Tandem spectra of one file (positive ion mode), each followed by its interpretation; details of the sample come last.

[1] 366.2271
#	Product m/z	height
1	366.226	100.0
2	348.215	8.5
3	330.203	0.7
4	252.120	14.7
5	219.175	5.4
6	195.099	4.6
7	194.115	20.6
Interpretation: Losses from the precursor: H2O to 348.215. Ranked ion formulas (unconfirmed): C18H33NNaO5+, score 0.12. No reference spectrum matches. It comes off at 8.5 min.

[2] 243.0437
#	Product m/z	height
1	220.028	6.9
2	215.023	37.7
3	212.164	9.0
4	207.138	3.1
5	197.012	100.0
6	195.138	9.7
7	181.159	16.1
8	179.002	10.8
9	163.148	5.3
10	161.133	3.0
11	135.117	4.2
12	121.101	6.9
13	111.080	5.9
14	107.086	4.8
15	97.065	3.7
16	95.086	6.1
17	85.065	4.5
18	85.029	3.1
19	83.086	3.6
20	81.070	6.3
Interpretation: By mass alone: 95.086 C7H11+, 81.070 C6H9+. Formula: undetermined. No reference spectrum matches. It comes off at 8.5 min.

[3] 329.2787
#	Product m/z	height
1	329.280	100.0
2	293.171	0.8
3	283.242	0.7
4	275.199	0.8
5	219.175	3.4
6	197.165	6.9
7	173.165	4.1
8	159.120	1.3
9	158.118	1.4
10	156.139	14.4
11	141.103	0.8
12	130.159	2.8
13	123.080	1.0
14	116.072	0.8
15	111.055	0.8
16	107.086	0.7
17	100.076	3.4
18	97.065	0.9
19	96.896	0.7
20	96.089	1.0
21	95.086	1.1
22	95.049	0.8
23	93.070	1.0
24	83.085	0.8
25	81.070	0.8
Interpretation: Tentative composition C18H37N2O3+. A better scan would help confirm this. It comes off at 8.5 min.
Peaks:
329.280 C18H37N2O3+ precursor
219.175 C15H23O+ loss of C3H14N2O2
197.165 C11H21N2O+ loss of C7H16O2
173.165 C9H21N2O+ loss of C9H16O2
158.118 C8H16NO2+ loss of C10H21NO
156.139 C9H18NO+ loss of C9H19NO2
141.103 C7H13N2O+ loss of C11H24O2
130.159 C8H20N+ loss of C10H17NO3
123.080 C8H11O+
111.055 C5H7N2O+
107.086 C8H11+
100.076 C5H10NO+
97.065 C6H9O+
95.086 C7H11+
95.049 C6H7O+
93.070 C7H9+
83.085 C6H11+
81.070 C6H9+

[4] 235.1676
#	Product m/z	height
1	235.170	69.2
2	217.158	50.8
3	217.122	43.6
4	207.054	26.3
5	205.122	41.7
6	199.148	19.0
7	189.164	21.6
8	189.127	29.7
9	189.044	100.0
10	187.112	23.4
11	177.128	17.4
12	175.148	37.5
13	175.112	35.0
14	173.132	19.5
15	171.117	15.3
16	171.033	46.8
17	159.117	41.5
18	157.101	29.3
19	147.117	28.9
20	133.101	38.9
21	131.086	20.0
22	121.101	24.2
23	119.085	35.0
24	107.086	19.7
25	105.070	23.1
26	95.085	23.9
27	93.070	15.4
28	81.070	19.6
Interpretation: Composition C15H23O2+; not identified further. It comes off at 8.6 min.
Peaks:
235.170 C15H23O2+ precursor
217.158 C15H21O+ loss of H2O
205.122 C13H17O2+ loss of C2H6
199.148 C15H19+ loss of 2 H2O
189.164 C14H21+ loss of CH2O2
189.127 C13H17O+ loss of C2H6O
187.112 C13H15O+ loss of C2H8O
177.128 C12H17O+ loss of C3H6O
175.148 C13H19+ loss of C2H4O2
175.112 C12H15O+ loss of C3H8O
173.132 C13H17+ loss of C2H6O2
171.117 C13H15+ loss of C2H8O2
159.117 C12H15+ loss of C3H8O2
157.101 C12H13+ loss of C3H10O2
147.117 C11H15+ loss of C4H8O2
133.101 C10H13+ loss of C5H10O2
131.086 C10H11+ loss of C5H12O2
121.101 C9H13+ loss of C6H10O2
119.085 C9H11+ loss of C6H12O2
107.086 C8H11+ loss of C7H12O2
105.070 C8H9+ loss of C7H14O2
95.085 C7H11+ loss of C8H12O2
93.070 C7H9+ loss of C8H14O2
81.070 C6H9+ loss of C9H14O2

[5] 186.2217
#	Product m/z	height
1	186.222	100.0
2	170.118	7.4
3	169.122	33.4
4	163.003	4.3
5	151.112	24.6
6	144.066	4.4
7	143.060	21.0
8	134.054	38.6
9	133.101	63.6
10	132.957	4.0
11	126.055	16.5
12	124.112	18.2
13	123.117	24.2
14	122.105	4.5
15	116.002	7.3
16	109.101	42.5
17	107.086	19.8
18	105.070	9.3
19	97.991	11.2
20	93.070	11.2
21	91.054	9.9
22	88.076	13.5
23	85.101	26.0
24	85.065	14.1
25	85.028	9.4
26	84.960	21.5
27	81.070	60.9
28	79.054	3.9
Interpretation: Tentative composition C12H28N+. Much of the strong signal is not assigned to this ion. It comes off at 8.6 min.

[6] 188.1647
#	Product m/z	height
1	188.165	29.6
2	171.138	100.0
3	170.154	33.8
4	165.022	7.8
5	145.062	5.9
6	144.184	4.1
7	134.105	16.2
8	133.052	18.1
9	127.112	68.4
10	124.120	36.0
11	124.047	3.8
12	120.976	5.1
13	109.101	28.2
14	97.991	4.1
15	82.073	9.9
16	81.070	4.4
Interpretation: Tentatively NAE 8:0, CCCCCCCC(=O)NCCO (C10H21NO2, [M+H]+). It comes off at 8.7 min.
Peaks:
188.165 C10H22NO2+ precursor
171.138 C10H19O2+ loss of NH3
170.154 C10H20NO+ loss of H2O
127.112 C8H15O+ loss of C2H7NO
109.101 C8H13+ loss of C2H9NO2
81.070 C6H9+ loss of C4H13NO2
Structure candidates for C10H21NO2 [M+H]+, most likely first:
NAE 8:0, CCCCCCCC(=O)NCCO, p=0.52
2-aminoethyl octanoate, CCCCCCCC(=O)OCCN (in silico), p=0.03
none of these, p=0.45

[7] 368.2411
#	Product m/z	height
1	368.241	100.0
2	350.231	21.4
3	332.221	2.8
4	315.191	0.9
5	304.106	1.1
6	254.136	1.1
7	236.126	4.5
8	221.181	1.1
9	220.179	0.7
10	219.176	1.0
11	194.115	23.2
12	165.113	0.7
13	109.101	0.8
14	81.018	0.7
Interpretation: Losses from the precursor: H2O to 350.231, 2 H2O to 332.221. Ranked ion formulas (unconfirmed): C18H35NNaO5+, score 0.57. If right, neutral C18H35NO5, [M+Na]+. If C18H35NNaO5+: fragment formulas: 350.231 C18H33NNaO4+, 254.136 C11H21NNaO4+, 236.126 C11H19NNaO3+, 219.176 C15H23O+, 194.115 C9H17NNaO2+. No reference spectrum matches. It comes off at 8.7 min.

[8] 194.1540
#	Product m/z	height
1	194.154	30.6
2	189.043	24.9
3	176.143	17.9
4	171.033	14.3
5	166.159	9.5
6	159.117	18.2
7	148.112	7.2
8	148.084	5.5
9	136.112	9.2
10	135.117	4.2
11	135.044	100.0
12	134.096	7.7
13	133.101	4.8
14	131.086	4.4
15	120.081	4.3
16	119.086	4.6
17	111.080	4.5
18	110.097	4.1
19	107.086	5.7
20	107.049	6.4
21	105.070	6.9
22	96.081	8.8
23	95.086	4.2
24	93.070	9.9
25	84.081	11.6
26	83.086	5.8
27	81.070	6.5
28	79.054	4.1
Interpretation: Likely formula C12H19NO ([M+H]+, ion C12H20NO+). It comes off at 8.7 min.
